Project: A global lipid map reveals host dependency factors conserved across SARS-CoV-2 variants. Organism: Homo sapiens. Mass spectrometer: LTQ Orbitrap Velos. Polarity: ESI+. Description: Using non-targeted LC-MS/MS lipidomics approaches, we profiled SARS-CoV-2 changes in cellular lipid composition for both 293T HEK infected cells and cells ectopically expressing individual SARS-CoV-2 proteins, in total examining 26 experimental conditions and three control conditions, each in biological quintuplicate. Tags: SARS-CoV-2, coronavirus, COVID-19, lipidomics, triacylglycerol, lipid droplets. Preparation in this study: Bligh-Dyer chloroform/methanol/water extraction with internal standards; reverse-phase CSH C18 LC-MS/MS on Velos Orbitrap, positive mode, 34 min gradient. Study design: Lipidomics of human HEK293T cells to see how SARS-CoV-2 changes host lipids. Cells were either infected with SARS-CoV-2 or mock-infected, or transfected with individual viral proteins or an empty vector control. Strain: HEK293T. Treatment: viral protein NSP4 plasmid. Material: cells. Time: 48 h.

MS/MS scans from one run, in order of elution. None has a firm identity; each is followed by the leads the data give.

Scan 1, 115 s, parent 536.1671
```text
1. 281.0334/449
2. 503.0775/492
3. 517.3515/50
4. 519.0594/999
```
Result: Likely siloxane background ion. This scan alone may not settle the call.

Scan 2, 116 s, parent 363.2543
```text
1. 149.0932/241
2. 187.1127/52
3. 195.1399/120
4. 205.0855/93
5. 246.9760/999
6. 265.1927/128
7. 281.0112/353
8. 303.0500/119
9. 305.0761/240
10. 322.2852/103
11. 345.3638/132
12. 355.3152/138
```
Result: Tentative composition C22H35O4+. This scan alone may not settle the call. Much of the strong signal is not assigned to this ion.

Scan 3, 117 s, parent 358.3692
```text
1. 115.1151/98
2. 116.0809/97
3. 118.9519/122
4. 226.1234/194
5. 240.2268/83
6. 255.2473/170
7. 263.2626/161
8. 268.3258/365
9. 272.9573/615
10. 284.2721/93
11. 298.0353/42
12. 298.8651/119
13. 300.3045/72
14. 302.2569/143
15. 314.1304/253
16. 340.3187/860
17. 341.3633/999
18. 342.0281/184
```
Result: Tentative composition C22H48NO2+. This scan alone may not settle the call. Much of the strong signal is not assigned to this ion.

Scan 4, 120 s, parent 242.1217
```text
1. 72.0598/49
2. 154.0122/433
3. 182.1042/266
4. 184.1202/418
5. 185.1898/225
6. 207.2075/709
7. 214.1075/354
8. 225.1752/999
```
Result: Tentative composition C12H20NO2S+. This scan alone may not settle the call. Much of the strong signal is not assigned to this ion.

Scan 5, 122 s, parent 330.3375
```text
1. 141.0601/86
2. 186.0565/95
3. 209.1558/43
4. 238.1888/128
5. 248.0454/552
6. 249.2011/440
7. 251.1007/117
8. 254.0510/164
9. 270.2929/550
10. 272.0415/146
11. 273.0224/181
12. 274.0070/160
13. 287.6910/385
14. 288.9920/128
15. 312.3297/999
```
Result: Tentative composition C20H44NO2+. Much of the strong signal is not assigned to this ion.

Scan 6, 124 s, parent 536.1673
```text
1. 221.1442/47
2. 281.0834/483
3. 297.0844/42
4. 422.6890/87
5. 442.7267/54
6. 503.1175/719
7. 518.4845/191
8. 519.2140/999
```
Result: Likely siloxane background ion. This scan alone may not settle the call.

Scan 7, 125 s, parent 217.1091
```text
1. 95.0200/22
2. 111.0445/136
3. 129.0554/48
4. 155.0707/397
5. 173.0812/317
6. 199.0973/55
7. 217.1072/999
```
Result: By mass alone: 173.0812 C8H13O4+, 155.0707 C8H11O3+, 129.0554 C6H9O3+, 111.0445 C6H7O2+.

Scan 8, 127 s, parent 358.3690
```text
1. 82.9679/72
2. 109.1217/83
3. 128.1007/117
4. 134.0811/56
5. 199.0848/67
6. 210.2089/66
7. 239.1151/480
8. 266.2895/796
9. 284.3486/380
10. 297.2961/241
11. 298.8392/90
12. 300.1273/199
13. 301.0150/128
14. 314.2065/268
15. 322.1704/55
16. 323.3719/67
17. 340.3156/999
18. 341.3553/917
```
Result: Ion formula C22H48NO2+; adduct and structure open. This scan alone may not settle the call. Much of the strong signal is not assigned to this ion.

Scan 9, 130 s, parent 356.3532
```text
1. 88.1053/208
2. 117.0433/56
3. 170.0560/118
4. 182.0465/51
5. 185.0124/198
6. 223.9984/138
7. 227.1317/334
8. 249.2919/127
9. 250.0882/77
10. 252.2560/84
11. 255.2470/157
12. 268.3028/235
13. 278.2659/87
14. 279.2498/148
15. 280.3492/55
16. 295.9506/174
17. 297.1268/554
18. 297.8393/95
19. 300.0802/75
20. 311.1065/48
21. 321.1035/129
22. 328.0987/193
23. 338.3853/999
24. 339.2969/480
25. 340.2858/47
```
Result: Tentative composition C22H46NO2+. Much of the strong signal is not assigned to this ion.

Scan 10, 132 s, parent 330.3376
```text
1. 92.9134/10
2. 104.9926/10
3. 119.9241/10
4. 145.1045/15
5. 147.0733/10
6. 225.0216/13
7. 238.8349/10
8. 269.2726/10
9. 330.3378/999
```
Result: Tentative composition C20H44NO2+.

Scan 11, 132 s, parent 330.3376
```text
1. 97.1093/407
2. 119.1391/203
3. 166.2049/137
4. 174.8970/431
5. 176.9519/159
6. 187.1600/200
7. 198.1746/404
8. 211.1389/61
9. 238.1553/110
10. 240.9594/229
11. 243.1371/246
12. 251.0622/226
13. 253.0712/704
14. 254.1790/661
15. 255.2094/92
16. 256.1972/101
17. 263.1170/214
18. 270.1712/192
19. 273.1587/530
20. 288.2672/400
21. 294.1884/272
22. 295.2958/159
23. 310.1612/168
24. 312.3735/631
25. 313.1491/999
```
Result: Tentative composition C20H44NO2+. Much of the strong signal is not assigned to this ion.

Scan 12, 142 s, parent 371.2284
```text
1. 133.0863/999 = C6H13O3+
2. 136.0627/43
3. 177.1123/178 = C8H17O4+
```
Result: Tentatively Octaethylene glycol, OCCOCCOCCOCCOCCOCCOCCOCCO (C16H34O9, [M+H]+).
Possible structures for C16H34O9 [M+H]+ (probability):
Octaethylene glycol, OCCOCCOCCOCCOCCOCCOCCOCCO: 0.66
CCOCCOCCOCCOOCCOCCOCCOCCO: 0.03
other: 0.31

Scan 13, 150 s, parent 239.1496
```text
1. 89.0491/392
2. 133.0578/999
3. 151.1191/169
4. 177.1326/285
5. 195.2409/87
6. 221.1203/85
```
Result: Ion formula C10H23O6+; adduct and structure open. This scan alone may not settle the call. Much of the strong signal is not assigned to this ion.

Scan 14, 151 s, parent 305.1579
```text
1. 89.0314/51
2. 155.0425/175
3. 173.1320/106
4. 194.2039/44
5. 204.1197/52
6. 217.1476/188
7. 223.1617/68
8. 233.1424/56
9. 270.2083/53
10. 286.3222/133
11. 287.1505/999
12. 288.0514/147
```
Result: Ion formula C12H26NaO7+; adduct and structure open. Another ion of the same compound would help confirm this.

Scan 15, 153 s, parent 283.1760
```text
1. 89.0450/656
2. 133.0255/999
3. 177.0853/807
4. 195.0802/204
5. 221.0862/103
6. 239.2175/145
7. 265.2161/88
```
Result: Tentative composition C12H27O7+. This scan alone may not settle the call. Much of the strong signal is not assigned to this ion.

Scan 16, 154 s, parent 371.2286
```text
1. 106.1415/42
2. 133.0862/999 = C6H13O3+
3. 145.9687/43
4. 177.1119/193 = C8H17O4+
5. 358.9158/42
```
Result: Tentative composition C16H35O9+.
